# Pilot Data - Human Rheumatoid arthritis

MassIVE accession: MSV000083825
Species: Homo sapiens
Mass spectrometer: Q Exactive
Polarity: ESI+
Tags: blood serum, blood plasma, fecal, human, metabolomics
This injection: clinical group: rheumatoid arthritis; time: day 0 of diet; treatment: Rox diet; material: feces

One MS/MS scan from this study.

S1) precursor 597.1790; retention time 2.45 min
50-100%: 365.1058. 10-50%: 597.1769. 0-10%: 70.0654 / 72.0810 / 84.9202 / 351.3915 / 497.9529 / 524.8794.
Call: Best ion formula, uncertain: C25H34NaO15+. Confidence 0.50.
Annotated peaks: 365.1058 = C12H22NaO11+ | 597.1769 = precursor
